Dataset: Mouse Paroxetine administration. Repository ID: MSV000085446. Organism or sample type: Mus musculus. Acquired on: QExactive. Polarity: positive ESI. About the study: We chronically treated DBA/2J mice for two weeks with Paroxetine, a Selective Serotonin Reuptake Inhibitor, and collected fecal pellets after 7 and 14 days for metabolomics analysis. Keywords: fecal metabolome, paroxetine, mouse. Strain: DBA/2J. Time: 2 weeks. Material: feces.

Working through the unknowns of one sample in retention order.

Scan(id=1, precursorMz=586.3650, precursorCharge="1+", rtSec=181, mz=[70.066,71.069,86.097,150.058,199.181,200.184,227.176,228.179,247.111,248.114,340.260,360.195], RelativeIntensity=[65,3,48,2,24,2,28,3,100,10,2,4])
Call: Ion C28H52N5O6S+, likely [M+H]+ of C28H51N5O6S; structure open. Class: Polypeptides. A better scan would help confirm this.
Peak formulas, by exact mass: 70.066 C4H8N+ | 86.097 C5H12N+ | 199.181 C11H23N2O+ | 227.176 C12H23N2O2+

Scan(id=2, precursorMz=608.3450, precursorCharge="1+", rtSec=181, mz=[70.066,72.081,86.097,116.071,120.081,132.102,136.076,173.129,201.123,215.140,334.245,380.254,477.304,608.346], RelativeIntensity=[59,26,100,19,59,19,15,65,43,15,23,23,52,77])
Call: Small ions: 116.071 C5H10NO2+, 86.097 C5H12N+, 72.081 C4H10N+, 70.066 C4H8N+.

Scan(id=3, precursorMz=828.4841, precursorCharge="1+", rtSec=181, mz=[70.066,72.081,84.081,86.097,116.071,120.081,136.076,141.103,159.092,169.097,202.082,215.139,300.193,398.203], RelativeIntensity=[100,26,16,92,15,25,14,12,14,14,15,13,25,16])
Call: Small ions: 159.092 C10H11N2+, 141.103 C7H13N2O+, 116.071 C5H10NO2+, 86.097 C5H12N+, 84.081 C5H10N+, 72.081 C4H10N+, 70.066 C4H8N+.

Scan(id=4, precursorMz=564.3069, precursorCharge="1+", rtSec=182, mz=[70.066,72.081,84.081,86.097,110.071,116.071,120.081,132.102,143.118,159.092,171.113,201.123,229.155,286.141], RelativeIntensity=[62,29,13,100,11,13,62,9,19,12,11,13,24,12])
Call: Small ions: 159.092 C10H11N2+, 143.118 C7H15N2O+, 132.102 C6H14NO2+, 116.071 C5H10NO2+, 86.097 C5H12N+, 84.081 C5H10N+, 72.081 C4H10N+, 70.066 C4H8N+.

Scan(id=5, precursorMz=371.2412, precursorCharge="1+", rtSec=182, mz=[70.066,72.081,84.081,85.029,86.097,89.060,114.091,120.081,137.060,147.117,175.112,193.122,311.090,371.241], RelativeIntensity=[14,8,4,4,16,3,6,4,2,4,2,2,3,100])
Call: Small ions: 147.117 C11H15+, 89.060 C4H9O2+, 86.097 C5H12N+, 85.029 C4H5O2+, 84.081 C5H10N+, 72.081 C4H10N+, 70.066 C4H8N+.

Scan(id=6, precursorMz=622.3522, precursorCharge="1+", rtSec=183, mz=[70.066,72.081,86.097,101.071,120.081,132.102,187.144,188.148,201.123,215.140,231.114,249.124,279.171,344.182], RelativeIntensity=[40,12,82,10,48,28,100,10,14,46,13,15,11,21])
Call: Small ions: 101.071 C4H9N2O+, 86.097 C5H12N+, 72.081 C4H10N+, 70.066 C4H8N+.

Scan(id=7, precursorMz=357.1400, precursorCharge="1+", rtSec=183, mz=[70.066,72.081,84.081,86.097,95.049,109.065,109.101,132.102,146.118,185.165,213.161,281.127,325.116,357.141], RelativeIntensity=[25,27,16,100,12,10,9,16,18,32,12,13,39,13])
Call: Small ions: 132.102 C6H14NO2+, 109.101 C8H13+, 86.097 C5H12N+, 84.081 C5H10N+, 72.081 C4H10N+, 70.066 C4H8N+. Formula candidates: C14H21N4O7+ 0.12.

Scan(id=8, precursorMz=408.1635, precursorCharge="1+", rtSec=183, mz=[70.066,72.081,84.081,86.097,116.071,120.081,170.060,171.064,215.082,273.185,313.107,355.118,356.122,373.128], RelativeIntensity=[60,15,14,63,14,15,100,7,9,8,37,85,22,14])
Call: Ion formula probably C20H26NO8+. A better scan would help confirm this.
Peak formulas, by exact mass: 170.060 C11H8NO+ | 273.185 C18H25O2+ (C2HNO6 lost) | 313.107 C18H17O5+ (C2H9NO3 lost) | 355.118 C20H19O6+ (2 H2O + NH3 lost) | 373.128 C20H21O7+ (H2O + NH3 lost)

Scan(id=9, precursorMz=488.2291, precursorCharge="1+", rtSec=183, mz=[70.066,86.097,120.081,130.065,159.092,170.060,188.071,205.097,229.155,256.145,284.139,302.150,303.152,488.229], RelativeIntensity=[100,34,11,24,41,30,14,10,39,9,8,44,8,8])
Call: Likely NC(Cc1c[nH]c2ccccc12)C(=O)N1CCCC1C(=O)NC(Cc1c[nH]c2ccccc12)C(=O)O or a close isomer (C27H29N5O4, [M+H]+).
Peak formulas, by exact mass: 70.066 C4H8N+ | 86.097 C5H12N+ | 130.065 C9H8N+ | 159.092 C10H11N2+ | 170.060 C11H8NO+ | 188.071 C11H10NO2+ | 205.097 C11H13N2O2+ | 229.155 C11H21N2O3+ | 256.145 C15H18N3O+ | 284.139 C16H18N3O2+ | 302.150 C16H20N3O3+ (C11H10N2O lost) | 488.229 precursor
Chance of each structure for C27H29N5O4 [M+H]+: NC(Cc1c[nH]c2ccccc12)C(=O)N1CCCC1C(=O)NC(Cc1c[nH]c2ccccc12)C(=O)O (0.74) | none of these (0.26)

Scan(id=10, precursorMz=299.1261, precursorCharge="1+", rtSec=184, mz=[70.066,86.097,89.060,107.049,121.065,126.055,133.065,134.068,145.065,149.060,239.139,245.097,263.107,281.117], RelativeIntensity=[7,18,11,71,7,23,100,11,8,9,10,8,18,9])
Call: Small ions: 89.060 C4H9O2+, 86.097 C5H12N+, 70.066 C4H8N+.

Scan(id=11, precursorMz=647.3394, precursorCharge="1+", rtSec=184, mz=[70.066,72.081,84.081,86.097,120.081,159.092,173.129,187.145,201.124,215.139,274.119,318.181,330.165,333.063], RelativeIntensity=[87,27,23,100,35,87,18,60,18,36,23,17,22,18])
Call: Small ions: 159.092 C10H11N2+, 86.097 C5H12N+, 84.081 C5H10N+, 72.081 C4H10N+, 70.066 C4H8N+.

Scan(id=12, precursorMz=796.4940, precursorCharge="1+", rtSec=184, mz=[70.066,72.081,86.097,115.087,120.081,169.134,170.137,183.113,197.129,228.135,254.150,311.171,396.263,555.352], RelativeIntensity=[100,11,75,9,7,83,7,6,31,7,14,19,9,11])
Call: Small ions: 115.087 C5H11N2O+, 86.097 C5H12N+, 72.081 C4H10N+, 70.066 C4H8N+.

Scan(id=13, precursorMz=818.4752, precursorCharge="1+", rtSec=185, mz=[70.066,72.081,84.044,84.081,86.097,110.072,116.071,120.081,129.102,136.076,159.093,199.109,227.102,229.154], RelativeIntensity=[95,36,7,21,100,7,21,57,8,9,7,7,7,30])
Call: Small ions: 116.071 C5H10NO2+, 86.097 C5H12N+, 84.081 C5H10N+, 84.044 C4H6NO+, 72.081 C4H10N+, 70.066 C4H8N+.

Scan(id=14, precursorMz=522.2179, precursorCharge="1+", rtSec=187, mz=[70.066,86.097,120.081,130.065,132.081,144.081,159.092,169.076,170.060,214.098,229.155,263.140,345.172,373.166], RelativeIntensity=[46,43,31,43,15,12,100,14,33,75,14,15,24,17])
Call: Likely CSCCC(NC(=O)C(Cc1c[nH]c2ccccc12)NC(=O)C(N)Cc1c[nH]c2ccccc12)C(=O)O or a close isomer (C27H31N5O4S, [M+H]+). Class: Polypeptides.
Peak formulas, by exact mass: 70.066 C4H8N+ | 86.097 C5H12N+ | 130.065 C9H8N+ | 132.081 C9H10N+ | 144.081 C10H10N+ | 159.092 C10H11N2+ | 229.155 C11H21N2O3+ | 263.140 C14H19N2O3+ | 345.172 C21H21N4O+ (C6H11NO3S lost) | 373.166 C22H21N4O2+ (C5H11NO2S lost)
Chance of each structure for C27H31N5O4S [M+H]+: CSCCC(NC(=O)C(Cc1c[nH]c2ccccc12)NC(=O)C(N)Cc1c[nH]c2ccccc12)C(=O)O (0.75) | none of these (0.25)

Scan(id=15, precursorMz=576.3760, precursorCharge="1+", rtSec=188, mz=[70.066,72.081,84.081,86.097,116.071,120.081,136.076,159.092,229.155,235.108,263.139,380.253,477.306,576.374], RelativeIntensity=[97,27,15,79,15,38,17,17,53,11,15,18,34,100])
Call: Ion formula probably C29H54NO10+. This spectrum alone may not be enough to confirm it.
Peak formulas, by exact mass: 477.306 C24H45O9+ (C5H9NO lost) | 576.374 precursor

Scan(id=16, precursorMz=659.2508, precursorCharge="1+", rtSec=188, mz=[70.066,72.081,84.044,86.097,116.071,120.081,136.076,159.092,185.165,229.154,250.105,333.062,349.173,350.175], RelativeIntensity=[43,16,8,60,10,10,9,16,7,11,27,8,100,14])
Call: Small ions: 159.092 C10H11N2+, 116.071 C5H10NO2+, 86.097 C5H12N+, 84.044 C4H6NO+, 72.081 C4H10N+, 70.066 C4H8N+. Formula candidates: C25H43N2O18+ 0.36.

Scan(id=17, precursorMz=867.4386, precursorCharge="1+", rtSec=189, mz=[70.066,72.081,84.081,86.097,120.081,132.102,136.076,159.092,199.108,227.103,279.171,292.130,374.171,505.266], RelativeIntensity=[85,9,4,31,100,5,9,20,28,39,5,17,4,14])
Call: Small ions: 159.092 C10H11N2+, 136.076 C8H10NO+, 132.102 C6H14NO2+, 86.097 C5H12N+, 72.081 C4H10N+, 70.066 C4H8N+.

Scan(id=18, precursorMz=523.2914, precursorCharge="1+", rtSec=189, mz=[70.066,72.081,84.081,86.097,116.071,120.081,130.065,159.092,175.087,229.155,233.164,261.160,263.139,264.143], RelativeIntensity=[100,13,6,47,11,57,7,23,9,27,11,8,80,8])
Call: Small ions: 159.092 C10H11N2+, 130.065 C9H8N+, 116.071 C5H10NO2+, 86.097 C5H12N+, 84.081 C5H10N+, 72.081 C4H10N+, 70.066 C4H8N+.

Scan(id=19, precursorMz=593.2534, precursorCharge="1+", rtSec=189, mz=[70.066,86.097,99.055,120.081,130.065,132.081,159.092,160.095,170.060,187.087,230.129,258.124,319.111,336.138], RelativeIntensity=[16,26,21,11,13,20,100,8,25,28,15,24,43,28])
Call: Ion C30H37N6O5S+, likely [M+H]+ of C30H36N6O5S; structure open.
Peak formulas, by exact mass: 70.066 C4H8N+ | 86.097 C5H12N+ | 99.055 C4H7N2O+ | 130.065 C9H8N+ | 132.081 C9H10N+ | 159.092 C10H11N2+ | 187.087 C11H11N2O+ | 230.129 C13H16N3O+
Chance of each structure for C30H36N6O5S [M+H]+: CSCCC(NC(=O)C(Cc1c[nH]c2ccccc12)NC(=O)C(Cc1c[nH]c2ccccc12)NC(=O)C(C)N)C(=O)O (in silico) (0.09) | CSCCC(NC(=O)C(Cc1c[nH]c2ccccc12)NC(=O)C(C)NC(=O)C(N)Cc1c[nH]c2ccccc12)C(=O)O (in silico) (0.06) | none of these (0.85)

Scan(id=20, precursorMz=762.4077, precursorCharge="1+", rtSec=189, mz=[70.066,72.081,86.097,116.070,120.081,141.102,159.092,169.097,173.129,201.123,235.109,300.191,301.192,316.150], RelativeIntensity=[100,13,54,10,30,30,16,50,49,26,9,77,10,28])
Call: Small ions: 159.092 C10H11N2+, 116.070 C5H10NO2+, 86.097 C5H12N+, 72.081 C4H10N+, 70.066 C4H8N+.

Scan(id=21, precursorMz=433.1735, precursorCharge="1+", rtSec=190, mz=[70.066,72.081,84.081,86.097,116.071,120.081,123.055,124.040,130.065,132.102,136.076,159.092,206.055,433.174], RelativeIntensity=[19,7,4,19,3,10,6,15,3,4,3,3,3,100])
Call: Tentatively COc1cc(C=CC(=O)NCCCCNC(=O)C=Cc2ccc(O)cc2)ccc1O (C23H26N2O5, [M+Na]+). Class: Cinnamic acids and derivatives. Another ion of the same compound would help confirm this.
Peak formulas, by exact mass: 70.066 C4H8N+ | 72.081 C4H10N+ | 84.081 C5H10N+ | 86.097 C5H12N+ | 116.071 C5H10NO2+ | 123.055 C6H7N2O+ | 124.040 C6H6NO2+ | 130.065 C9H8N+ | 132.102 C6H14NO2+ | 136.076 C8H10NO+ | 159.092 C10H11N2+ | 206.055 C9H11NaO4+• | 433.174 precursor

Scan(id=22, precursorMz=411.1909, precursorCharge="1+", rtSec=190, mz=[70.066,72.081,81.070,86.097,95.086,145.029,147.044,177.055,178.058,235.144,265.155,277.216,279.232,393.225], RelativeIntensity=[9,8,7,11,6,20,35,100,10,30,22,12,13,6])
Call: Likely COc1cc(C=CC(=O)NCCCCNC(=O)C=Cc2ccc(O)cc2)ccc1O (C23H26N2O5, [M+H]+). Class: Cinnamic acids and derivatives.
Peak formulas, by exact mass: 70.066 C4H8N+ | 72.081 C4H10N+ | 81.070 C6H9+ | 86.097 C5H12N+ | 95.086 C7H11+ | 145.029 C9H5O2+ | 147.044 C9H7O2+ coumaroyl acylium | 177.055 C10H9O3+ feruloyl acylium | 235.144 C13H19N2O2+ (C10H8O3 lost) | 265.155 C14H21N2O3+ (C9H6O2 lost)
Chance of each structure for C23H26N2O5 [M+H]+: COc1cc(C=CC(=O)NCCCCNC(=O)C=Cc2ccc(O)cc2)ccc1O (0.70) | Coumaroyl feruloylputrescine, COc1cc(C=CC(=O)N(CCCCN)C(=O)C=Cc2ccc(O)cc2)ccc1O (0.04) | none of these (0.26)

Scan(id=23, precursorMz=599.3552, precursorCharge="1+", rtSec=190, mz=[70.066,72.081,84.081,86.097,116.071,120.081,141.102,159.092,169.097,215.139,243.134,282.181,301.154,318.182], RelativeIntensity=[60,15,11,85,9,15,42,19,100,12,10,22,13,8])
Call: Tentatively CCC(C)C(NC(=O)C(C)NC(=O)C1CCCN1C(=O)C(N)Cc1c[nH]c2ccccc12)C(=O)NC(CC(C)C)C(=O)O or a related isomer (C31H46N6O6, [M+H]+). Class: Polypeptides.
Peak formulas, by exact mass: 70.066 C4H8N+ | 72.081 C4H10N+ | 84.081 C5H10N+ | 86.097 C5H12N+ | 116.071 C5H10NO2+ | 141.102 C7H13N2O+ | 159.092 C10H11N2+ | 169.097 C8H13N2O2+ | 215.139 C10H19N2O3+ | 282.181 C14H24N3O3+ | 318.182 C17H24N3O3+

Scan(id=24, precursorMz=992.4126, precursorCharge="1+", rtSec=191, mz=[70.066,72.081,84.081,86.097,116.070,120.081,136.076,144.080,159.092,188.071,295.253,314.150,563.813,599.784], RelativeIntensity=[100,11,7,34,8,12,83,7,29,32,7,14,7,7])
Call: Likely Legumenin, CC(C)C1NC(=O)C2NC(=O)C(Cc3ccc(O)cc3)NC(=O)C3CCCN3C(=O)C3CC(Oc4ccc(cc4)CC(NC1=O)C(=O)NC(C(C)O)C(=O)NC(C(=O)O)Cc1cn2c2ccccc12)C(=O)N3 or a close isomer (C50H57N9O13, [M+H]+). A better scan would help confirm this.
Peak formulas, by exact mass: 70.066 C4H8N+ | 72.081 C4H10N+ | 84.081 C5H10N+ | 86.097 C5H12N+ | 116.070 C5H10NO2+ | 136.076 C8H10NO+ | 144.080 C10H10N+ | 159.092 C10H11N2+ | 188.071 C11H10NO2+ | 314.150 C17H20N3O3+
Chance of each structure for C50H57N9O13 [M+H]+: Legumenin, CC(C)C1NC(=O)C2NC(=O)C(Cc3ccc(O)cc3)NC(=O)C3CCCN3C(=O)C3CC(Oc4ccc(cc4)CC(NC1=O)C(=O)NC(C(C)O)C(=O)NC(C(=O)O)Cc1cn2c2ccccc12)C(=O)N3 (0.32) | none of these (0.68)

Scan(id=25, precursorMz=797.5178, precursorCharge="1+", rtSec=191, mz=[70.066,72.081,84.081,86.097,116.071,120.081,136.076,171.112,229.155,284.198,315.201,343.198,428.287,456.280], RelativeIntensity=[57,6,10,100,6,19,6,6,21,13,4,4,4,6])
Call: Small ions: 116.071 C5H10NO2+, 86.097 C5H12N+, 84.081 C5H10N+, 72.081 C4H10N+, 70.066 C4H8N+.

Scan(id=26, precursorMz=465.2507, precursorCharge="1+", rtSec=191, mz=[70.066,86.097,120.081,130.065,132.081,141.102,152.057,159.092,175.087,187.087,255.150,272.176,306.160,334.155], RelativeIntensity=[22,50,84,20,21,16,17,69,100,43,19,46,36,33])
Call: Ion C26H33N4O4+, likely [M+H]+ of C26H32N4O4; structure open.
Peak formulas, by exact mass: 70.066 C4H8N+ | 86.097 C5H12N+ | 130.065 C9H8N+ | 132.081 C9H10N+ | 141.102 C7H13N2O+ | 159.092 C10H11N2+ | 175.087 C10H11N2O+ | 187.087 C11H11N2O+ | 255.150 C16H19N2O+ | 272.176 C16H22N3O+ (C10H11NO3 lost) | 306.160 C19H20N3O+ (C7H13NO3 lost) | 334.155 C20H20N3O2+ (C6H13NO2 lost)
Chance of each structure for C26H32N4O4 [M+H]+: CCC(C)C(NC(=O)C(N)Cc1c[nH]c2ccccc12)C(=O)NC(Cc1ccccc1)C(=O)O (0.23) | CCC(C)C(NC(=O)C(Cc1c[nH]c2ccccc12)NC(=O)C(N)Cc1ccccc1)C(=O)O (0.04) | none of these (0.73)

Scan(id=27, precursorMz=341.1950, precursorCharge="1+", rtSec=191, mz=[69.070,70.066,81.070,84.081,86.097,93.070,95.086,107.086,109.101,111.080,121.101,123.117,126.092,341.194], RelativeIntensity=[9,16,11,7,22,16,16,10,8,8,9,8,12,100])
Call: Small ions: 126.092 C7H12NO+, 123.117 C9H15+, 121.101 C9H13+, 109.101 C8H13+, 107.086 C8H11+, 95.086 C7H11+, 93.070 C7H9+, 86.097 C5H12N+, 84.081 C5H10N+, 81.070 C6H9+, 70.066 C4H8N+, 69.070 C5H9+.

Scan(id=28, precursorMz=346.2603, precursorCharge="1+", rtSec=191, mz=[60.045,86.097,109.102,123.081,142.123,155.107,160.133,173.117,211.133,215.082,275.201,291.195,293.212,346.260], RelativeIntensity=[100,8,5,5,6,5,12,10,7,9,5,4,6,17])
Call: Ion formula probably C18H36NO5+. A better scan would help confirm this.
Peak formulas, by exact mass: 60.045 C2H6NO+ | 86.097 C5H12N+ | 109.102 C8H13+ | 123.081 C8H11O+ | 142.123 C8H16NO+ | 155.107 C9H15O2+ (C9H21NO3 lost) | 160.133 C8H18NO2+ (C10H18O3 lost) | 173.117 C9H17O3+ (C9H19NO2 lost) | 275.201 C18H27O2+ (H9NO3 lost) | 293.212 C18H29O3+ (2 H2O + NH3 lost) | 346.260 precursor

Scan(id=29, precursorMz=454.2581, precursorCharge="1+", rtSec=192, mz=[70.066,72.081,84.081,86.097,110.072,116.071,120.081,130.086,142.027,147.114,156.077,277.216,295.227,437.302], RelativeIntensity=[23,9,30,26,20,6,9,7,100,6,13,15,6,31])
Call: Small ions: 116.071 C5H10NO2+, 86.097 C5H12N+, 84.081 C5H10N+, 72.081 C4H10N+, 70.066 C4H8N+.
